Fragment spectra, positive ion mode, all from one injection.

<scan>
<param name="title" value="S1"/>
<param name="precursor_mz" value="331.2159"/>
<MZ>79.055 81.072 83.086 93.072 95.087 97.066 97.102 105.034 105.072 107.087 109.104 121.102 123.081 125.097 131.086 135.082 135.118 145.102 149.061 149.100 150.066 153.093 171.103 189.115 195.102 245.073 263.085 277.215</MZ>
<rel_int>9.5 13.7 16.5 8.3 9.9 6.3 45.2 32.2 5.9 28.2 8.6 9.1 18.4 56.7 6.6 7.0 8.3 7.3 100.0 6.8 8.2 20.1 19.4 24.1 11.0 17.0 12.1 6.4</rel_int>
<ion>"C6H7+" "C6H9+" "C6H11+" "C7H9+" "C7H11+" "C6H9O+" "C7H13+" "C7H5O+" "C8H9+" "C8H11+" "" "C9H13+" "C8H11O+" "C8H13O+" "C10H11+" "C9H11O+ loss of C8H20O5" "C10H15+ loss of C7H16O6" "C11H13+ loss of C6H18O6" "C9H9O2+ loss of C8H22O4" "" "" "C9H13O2+ loss of C8H18O4" "C9H15O3+ loss of C8H16O3" "" "" "" "" ""</ion>
</scan>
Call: Ion formula probably C17H31O6+. Another ion of the same compound would help confirm this. Estimated probability 0.74. RT = 5.3 min

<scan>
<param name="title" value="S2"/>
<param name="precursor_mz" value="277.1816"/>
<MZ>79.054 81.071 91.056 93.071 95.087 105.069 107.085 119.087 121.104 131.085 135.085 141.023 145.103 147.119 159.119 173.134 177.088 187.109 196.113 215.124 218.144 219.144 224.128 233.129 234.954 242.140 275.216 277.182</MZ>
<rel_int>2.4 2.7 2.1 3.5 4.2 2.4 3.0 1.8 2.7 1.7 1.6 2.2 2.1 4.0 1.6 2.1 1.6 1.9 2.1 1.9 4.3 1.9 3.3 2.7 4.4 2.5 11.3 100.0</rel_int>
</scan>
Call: The ion is C17H25O3+. A better scan would help confirm this. RT = 5.3 min

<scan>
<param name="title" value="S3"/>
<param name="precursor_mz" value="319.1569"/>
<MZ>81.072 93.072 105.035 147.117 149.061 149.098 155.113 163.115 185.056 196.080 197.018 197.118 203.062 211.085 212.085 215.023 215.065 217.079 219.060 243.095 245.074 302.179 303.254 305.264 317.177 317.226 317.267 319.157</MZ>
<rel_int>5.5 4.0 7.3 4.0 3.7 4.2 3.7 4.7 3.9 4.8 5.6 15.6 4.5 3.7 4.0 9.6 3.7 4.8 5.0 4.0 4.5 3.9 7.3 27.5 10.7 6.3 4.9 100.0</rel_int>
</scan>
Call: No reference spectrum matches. Formula: undetermined. Low-mass fragments fit 93.072 C7H9+, 81.072 C6H9+. RT = 5.1 min

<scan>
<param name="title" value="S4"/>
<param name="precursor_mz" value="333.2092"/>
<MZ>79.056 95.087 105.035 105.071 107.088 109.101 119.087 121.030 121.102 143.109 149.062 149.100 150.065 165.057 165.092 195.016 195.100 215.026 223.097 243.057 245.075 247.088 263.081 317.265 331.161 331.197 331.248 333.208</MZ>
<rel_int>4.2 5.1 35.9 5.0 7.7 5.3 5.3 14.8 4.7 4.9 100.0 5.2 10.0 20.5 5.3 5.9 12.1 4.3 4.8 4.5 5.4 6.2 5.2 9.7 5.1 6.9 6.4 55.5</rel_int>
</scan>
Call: Ion formula probably C20H29O4+. A better scan would help confirm this. Some main peaks are unassigned, so the spectrum may be mixed. RT = 5.2 min

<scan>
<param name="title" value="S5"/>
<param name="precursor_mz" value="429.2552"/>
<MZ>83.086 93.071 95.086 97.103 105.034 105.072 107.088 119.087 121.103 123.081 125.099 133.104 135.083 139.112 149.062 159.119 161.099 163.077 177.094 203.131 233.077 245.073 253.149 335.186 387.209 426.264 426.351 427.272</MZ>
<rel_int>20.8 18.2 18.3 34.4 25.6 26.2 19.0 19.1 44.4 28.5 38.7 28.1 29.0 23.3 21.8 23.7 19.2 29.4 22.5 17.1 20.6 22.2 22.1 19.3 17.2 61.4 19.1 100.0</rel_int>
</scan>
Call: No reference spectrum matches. Formula: undetermined. Mass differences fit C3H6 to 387.209. Low-mass fragments fit 121.103 C9H13+, 107.088 C8H11+, 95.086 C7H11+, 93.071 C7H9+, 83.086 C6H11+. RT = 5.1 min

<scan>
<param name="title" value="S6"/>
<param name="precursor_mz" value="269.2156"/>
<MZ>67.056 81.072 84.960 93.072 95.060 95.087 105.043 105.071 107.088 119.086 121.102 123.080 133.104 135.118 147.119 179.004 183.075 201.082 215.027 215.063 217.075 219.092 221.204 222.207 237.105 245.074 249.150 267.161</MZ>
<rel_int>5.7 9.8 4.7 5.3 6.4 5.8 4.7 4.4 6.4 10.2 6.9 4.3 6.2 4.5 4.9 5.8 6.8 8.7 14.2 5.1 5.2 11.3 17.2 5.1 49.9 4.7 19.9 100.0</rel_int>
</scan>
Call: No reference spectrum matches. Formula: undetermined. Low-mass fragments fit 95.087 C7H11+, 93.072 C7H9+, 67.056 C5H7+. RT = 5.1 min

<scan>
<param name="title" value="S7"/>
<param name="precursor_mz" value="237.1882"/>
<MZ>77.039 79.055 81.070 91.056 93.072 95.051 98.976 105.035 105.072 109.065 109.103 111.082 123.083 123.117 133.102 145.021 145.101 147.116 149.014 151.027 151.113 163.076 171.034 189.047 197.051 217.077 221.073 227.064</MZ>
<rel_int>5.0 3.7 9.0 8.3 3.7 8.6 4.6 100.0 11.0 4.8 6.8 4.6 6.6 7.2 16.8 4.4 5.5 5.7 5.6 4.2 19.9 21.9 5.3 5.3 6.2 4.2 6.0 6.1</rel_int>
<ion>"C6H5+ loss of C9H20O2" "" "C6H9+ loss of C9H16O2" "C7H7+ loss of C8H18O2" "" "" "" "C7H5O+ loss of C8H20O" "" "C7H9O+ loss of C8H16O" "C8H13+ loss of C7H12O2" "C7H11O+ loss of C8H14O" "" "C9H15+ loss of C6H10O2" "C10H13+ loss of C5H12O2" "" "" "C11H15+ loss of C4H10O2" "" "" "C10H15O+ loss of C5H10O" "" "" "" "" "" "" ""</ion>
</scan>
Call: Ion C15H25O2+, likely [M+H]+ of C15H24O2; structure open. A better scan would help confirm this. Estimated probability 0.85. RT = 5.3 min

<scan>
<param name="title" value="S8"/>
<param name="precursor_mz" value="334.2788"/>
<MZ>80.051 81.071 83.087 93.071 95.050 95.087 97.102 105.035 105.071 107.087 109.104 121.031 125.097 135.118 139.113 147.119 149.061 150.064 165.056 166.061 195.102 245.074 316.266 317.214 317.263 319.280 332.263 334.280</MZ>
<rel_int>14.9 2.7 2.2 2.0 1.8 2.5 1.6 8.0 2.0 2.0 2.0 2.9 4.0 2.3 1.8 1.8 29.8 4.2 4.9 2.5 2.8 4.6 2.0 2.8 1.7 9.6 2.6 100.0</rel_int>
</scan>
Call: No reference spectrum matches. Formula: undetermined. Low-mass fragments fit 135.118 C10H15+, 107.087 C8H11+, 97.102 C7H13+, 95.087 C7H11+, 93.071 C7H9+, 83.087 C6H11+, 81.071 C6H9+, 80.051 C5H6N+. RT = 5.2 min

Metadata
Species: Homo sapiens
MS platform: impact
Run details: material: Urine; method: C18 RP-UHPLC, positive mode, Bruker Maxis Impact
Study: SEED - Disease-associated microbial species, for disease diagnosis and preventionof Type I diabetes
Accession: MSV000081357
